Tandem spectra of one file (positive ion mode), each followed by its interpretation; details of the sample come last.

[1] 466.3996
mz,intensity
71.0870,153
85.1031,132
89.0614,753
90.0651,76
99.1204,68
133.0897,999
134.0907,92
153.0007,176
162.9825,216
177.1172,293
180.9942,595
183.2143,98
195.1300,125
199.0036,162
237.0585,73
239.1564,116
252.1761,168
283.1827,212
Small ions: 89.0614 C4H9O2+, 85.1031 C6H13+, 71.0870 C5H11+. Often a marker: 89.0614 (polyethylene glycol unit); isomers are possible. Retention time: 7.5 min.

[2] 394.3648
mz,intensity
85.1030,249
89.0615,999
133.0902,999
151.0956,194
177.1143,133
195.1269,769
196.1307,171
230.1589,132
Small ions: 89.0615 C4H9O2+, 85.1030 C6H13+. Often a marker: 89.0615 (polyethylene glycol unit); isomers are possible. Retention time: 7.6 min.

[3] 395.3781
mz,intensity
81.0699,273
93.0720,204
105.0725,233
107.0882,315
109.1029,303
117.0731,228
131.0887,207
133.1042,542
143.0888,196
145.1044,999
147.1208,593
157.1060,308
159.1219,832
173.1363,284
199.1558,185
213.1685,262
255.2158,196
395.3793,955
Small ions: 109.1029 C8H13+. Retention time: 7.8 min.

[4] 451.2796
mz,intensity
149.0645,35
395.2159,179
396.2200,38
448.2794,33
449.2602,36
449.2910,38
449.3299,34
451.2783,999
Ion formula probably C27H40NaO4+. This ion alone may not settle the call. Retention time: 7.8 min.

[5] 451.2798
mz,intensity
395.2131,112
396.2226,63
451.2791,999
Ion formula probably C27H40NaO4+. This ion alone may not settle the call. Retention time: 7.8 min.

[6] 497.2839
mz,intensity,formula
133.0910,51,
149.0621,31,
329.0926,34,C16H19NaO4P+ loss of C12H24
365.1969,58,
366.2057,36,
367.1441,46,C20H25NaO3P+ loss of C8H18O
383.1377,36,C20H25NaO4P+ loss of C8H18
385.1561,152,C20H27NaO4P+ loss of C8H16
386.1597,44,
439.1987,115,C24H33NaO4P+ loss of C4H10
441.2209,539,C24H35NaO4P+ loss of C4H8
442.2239,155,
494.5833,39,
495.2678,217,
497.2854,999,precursor
Likely formula C28H43O4P ([M+Na]+, ion C28H43NaO4P+). Likely class: Organic phosphoric acids and derivatives. This ion alone may not settle the call. Estimated probability 0.83. Retention time: 8.1 min.

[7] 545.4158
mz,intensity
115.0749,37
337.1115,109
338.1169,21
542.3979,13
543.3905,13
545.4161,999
Ion formula probably C32H58NaO5+. This ion alone may not settle the call. Retention time: 8.1 min.

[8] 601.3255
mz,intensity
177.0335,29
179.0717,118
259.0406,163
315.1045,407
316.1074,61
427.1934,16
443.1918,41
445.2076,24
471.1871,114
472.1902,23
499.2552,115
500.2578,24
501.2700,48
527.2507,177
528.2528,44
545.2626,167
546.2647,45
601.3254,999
Formula candidates: C30H49O12+ 0.10. Losses from the precursor: C4H8 to 545.2626. Retention time: 8.2 min.

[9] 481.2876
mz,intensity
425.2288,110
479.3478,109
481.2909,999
Ion formula probably C32H37N2O2+. This scan alone may not settle the call. Retention time: 8.2 min.

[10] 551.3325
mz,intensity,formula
393.1939,23,
421.1943,11,C25H26FN2O3+ loss of C8H18O
449.2600,85,
450.2658,27,
451.2800,37,
452.2779,17,
477.2556,110,C29H34FN2O3+ loss of C4H10O
478.2610,31,
479.2475,7,
493.2510,13,C29H34FN2O4+ loss of C4H10
495.2664,61,C29H36FN2O4+ loss of C4H8
496.2702,13,
549.3171,38,
551.3306,999,precursor
Ion formula probably C33H44FN2O4+. This scan alone may not settle the call. Estimated probability 0.71. Retention time: 8.4 min.
Possible structures for C33H43FN2O4 [M+H]+ (probability): 27% Cc1nc2c(cc(C3CCC(C)(C)CC3)n2C)c(-c2cc(F)c3c(c2C)CCCO3)c1C(OC(C)(C)C)C(=O)O; 73% none of these

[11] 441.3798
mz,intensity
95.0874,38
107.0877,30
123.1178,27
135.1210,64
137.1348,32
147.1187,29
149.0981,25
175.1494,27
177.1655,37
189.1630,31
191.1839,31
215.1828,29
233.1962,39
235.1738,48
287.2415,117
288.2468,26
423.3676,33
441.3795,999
Losses from the precursor: H2O to 423.3676. Small ions: 123.1178 C9H15+, 95.0874 C7H11+. Retention time: 8.9 min.

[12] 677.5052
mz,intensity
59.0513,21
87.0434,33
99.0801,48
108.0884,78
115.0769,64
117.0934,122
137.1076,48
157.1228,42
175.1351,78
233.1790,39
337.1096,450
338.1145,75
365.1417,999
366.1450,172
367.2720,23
Ion formula probably C37H70N2NaO7+. This scan alone may not settle the call. Retention time: 9.0 min.

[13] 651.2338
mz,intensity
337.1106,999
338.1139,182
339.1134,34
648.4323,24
Formula candidates: C31H39O15+ 0.13. Retention time: 9.0 min.

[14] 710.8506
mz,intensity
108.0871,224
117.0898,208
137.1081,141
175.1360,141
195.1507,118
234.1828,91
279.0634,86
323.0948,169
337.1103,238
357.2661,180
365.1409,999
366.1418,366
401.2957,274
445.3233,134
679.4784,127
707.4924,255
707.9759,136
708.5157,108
Small ions: 137.1081 C8H13N2+. Retention time: 9.1 min.

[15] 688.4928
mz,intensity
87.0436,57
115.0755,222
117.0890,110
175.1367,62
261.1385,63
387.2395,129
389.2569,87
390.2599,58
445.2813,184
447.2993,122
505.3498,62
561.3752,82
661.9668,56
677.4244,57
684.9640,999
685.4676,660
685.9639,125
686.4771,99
Ion formula probably C37H70NO10+. This ion alone may not settle the call. Much of the strong signal is not assigned to this ion. Retention time: 9.1 min.

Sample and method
Source: Homo sapiens
Mass spectrometer: maXis
Preparation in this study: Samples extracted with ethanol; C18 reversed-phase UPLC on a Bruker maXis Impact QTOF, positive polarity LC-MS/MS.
Clinical group: healthy late preterm infant
Method: C18 RP-UPLC maXis Impact positive mode
Material: skin swab
Keywords: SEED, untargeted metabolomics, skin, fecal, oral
